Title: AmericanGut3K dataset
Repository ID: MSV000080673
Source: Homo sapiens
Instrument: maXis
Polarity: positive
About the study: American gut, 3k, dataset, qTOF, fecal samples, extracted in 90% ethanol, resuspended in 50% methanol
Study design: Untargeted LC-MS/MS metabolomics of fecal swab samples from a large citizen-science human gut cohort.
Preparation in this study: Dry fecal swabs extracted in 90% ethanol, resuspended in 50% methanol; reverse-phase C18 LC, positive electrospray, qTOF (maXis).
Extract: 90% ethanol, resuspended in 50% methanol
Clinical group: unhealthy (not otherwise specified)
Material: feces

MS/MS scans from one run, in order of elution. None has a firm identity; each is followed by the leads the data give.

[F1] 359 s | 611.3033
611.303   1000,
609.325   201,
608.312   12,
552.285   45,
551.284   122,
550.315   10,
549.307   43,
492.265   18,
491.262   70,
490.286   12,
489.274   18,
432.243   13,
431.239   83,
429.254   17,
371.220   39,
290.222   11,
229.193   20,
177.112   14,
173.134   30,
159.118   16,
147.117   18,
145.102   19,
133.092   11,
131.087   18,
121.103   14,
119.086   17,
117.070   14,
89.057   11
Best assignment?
Ion formula probably C29H48NaO12+. A better scan would help confirm this. Estimated probability 0.88.
Peak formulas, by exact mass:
  m/z 117.070 C9H9+
  m/z 119.086 C9H11+
  m/z 147.117 C11H15+
  m/z 177.112 C8H17O4+
  m/z 371.220 C21H32NaO4+
  m/z 431.239 C23H36NaO6+
  m/z 611.303 C29H48NaO12+ precursor

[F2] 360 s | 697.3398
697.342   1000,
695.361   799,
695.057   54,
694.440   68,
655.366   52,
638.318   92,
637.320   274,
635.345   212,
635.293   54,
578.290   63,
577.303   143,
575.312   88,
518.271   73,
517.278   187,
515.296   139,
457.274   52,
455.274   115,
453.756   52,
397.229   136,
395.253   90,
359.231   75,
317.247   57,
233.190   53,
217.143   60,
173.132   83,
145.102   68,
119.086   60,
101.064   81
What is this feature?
Ion formula probably C33H54NaO14+.

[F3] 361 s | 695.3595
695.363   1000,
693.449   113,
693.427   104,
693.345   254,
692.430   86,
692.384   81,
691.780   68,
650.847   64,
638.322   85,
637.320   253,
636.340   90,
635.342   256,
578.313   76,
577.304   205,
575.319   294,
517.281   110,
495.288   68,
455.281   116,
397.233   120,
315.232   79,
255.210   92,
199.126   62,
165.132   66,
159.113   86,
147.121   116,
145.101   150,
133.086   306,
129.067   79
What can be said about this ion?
Ion formula probably C36H55O13+. A better scan would help confirm this.

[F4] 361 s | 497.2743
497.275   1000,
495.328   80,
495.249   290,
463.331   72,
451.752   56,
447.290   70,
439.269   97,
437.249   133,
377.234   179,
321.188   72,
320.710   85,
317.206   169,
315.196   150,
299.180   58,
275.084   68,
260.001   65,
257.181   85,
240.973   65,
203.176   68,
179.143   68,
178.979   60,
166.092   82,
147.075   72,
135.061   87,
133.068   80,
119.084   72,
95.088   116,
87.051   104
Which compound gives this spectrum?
Ion formula probably C26H41O9+.

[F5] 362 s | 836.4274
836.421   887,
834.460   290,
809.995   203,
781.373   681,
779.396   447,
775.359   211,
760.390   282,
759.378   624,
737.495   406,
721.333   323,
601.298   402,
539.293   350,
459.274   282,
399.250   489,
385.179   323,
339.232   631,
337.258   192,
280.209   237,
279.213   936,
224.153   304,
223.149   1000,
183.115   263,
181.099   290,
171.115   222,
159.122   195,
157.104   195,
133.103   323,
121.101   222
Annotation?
By mass alone: 121.101 C9H13+.

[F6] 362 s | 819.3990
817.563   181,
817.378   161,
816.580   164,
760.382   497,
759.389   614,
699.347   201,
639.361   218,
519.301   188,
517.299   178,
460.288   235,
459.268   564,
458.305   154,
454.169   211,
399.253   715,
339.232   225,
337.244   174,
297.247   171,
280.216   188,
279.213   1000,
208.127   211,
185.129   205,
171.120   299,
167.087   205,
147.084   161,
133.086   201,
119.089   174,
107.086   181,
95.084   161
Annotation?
Ion formula probably C39H63O18+. A better scan would help confirm this.

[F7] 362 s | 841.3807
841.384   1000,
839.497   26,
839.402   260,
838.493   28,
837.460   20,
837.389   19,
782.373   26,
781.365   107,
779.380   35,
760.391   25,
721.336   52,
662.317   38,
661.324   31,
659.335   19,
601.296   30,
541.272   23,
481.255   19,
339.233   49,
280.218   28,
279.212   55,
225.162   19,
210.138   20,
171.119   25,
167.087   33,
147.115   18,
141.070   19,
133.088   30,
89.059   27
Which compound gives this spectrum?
Ion formula probably C41H54N8NaO10+. A better scan would help confirm this. Estimated probability 0.64.
Peak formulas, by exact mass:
  m/z 141.070 C11H9+
  m/z 280.218 C21H28+•
  m/z 841.384 C41H54N8NaO10+ precursor

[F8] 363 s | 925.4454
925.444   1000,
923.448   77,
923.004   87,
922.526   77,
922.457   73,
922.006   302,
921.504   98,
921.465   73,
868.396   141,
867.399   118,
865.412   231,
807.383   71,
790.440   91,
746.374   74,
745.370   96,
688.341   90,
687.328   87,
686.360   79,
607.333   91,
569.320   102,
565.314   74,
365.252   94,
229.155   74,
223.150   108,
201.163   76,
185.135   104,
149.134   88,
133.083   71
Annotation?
Ion formula probably C44H70NaO19+. A better scan would help confirm this.

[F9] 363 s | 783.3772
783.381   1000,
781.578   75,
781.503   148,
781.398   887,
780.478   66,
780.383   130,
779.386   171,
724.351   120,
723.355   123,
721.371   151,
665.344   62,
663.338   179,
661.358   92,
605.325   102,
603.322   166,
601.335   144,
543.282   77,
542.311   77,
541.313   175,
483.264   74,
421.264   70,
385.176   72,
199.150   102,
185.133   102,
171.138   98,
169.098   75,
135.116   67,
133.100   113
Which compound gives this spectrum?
Mass differences fit C2H4O2 to 723.355. By mass alone: 171.138 C10H19O2+, 135.116 C10H15+.

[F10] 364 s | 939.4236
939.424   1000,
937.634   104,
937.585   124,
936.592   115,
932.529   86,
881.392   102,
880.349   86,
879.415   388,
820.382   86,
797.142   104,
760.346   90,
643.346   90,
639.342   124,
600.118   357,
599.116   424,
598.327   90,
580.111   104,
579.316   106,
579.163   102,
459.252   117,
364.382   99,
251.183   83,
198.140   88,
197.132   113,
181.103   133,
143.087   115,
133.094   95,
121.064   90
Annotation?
Mass differences fit C3H9N to 880.349.

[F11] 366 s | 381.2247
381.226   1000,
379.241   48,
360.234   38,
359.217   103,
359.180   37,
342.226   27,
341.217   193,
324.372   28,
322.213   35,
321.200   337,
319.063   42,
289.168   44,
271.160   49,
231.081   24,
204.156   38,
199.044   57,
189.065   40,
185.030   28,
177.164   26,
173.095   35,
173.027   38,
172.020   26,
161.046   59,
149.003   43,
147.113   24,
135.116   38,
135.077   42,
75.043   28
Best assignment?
Ion formula probably C19H34NaO6+.

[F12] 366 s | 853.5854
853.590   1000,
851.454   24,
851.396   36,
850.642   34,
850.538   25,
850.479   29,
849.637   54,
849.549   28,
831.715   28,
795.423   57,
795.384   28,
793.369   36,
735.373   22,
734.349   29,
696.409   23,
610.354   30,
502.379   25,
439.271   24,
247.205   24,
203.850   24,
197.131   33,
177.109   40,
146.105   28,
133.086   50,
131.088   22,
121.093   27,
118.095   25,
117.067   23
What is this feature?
Ion formula probably C42H86NaO15+. Another ion of the same compound would help confirm this.

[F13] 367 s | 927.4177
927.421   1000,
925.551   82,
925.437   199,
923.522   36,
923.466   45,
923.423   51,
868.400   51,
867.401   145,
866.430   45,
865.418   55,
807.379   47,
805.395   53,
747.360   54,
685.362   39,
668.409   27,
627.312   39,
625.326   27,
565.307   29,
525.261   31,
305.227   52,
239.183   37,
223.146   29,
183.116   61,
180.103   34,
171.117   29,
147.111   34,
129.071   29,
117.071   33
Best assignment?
By mass alone: 171.117 C13H15+, 117.071 C9H9+.

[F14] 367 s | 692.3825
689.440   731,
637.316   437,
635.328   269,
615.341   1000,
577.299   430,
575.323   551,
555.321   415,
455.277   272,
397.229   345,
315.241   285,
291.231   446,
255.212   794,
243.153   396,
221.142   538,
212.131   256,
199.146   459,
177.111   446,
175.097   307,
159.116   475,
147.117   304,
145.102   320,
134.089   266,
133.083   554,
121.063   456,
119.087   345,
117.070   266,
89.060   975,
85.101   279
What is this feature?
Ion formula probably C33H58NO14+. A better scan would help confirm this.

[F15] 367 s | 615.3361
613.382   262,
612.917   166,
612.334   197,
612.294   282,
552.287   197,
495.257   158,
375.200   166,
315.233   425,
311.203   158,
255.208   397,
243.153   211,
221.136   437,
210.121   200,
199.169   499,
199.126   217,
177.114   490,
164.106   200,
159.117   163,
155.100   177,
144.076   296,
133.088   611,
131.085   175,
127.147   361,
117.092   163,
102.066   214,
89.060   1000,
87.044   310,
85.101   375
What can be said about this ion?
Ion formula probably C31H51O12+. A better scan would help confirm this.

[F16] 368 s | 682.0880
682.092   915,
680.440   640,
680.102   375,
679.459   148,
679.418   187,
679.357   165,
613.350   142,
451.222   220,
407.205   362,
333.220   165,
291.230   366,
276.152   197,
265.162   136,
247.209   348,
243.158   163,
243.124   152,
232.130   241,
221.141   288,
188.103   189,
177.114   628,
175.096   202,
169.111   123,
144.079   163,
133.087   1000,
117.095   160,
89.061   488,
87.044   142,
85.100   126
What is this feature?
By mass alone: 89.061 C4H9O2+, 87.044 C4H7O2+. Often a marker: 89.061 (polyethylene glycol unit); isomers are possible.

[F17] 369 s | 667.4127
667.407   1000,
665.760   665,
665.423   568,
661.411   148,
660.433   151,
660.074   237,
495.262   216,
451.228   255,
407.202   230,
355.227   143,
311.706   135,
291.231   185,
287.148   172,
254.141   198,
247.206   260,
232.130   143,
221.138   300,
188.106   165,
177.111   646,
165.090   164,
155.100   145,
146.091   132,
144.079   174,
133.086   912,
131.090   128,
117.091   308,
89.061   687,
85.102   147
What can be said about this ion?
By mass alone: 146.091 C5H12N3O2+, 89.061 C4H9O2+, 85.102 C6H13+. Often a marker: 89.061 (polyethylene glycol unit); isomers are possible.

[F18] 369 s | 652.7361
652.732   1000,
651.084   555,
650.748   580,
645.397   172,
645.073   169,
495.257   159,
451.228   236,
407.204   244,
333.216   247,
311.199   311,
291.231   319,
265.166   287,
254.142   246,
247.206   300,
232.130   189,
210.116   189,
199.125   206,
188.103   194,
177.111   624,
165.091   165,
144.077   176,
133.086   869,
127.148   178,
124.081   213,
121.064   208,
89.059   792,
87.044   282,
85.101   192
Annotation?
By mass alone: 127.148 C9H19+, 89.059 C4H9O2+, 87.044 C4H7O2+, 85.101 C6H13+. Often a marker: 89.059 (polyethylene glycol unit); isomers are possible.

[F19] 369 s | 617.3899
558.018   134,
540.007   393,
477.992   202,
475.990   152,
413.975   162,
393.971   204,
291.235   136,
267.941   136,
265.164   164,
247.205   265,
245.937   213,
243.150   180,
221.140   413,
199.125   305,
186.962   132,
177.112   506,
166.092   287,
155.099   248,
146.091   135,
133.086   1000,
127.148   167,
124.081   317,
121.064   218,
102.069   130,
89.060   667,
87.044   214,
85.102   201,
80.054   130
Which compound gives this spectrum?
By mass alone: 127.148 C9H19+, 89.060 C4H9O2+, 87.044 C4H7O2+, 85.102 C6H13+. Often a marker: 89.060 (polyethylene glycol unit); isomers are possible.
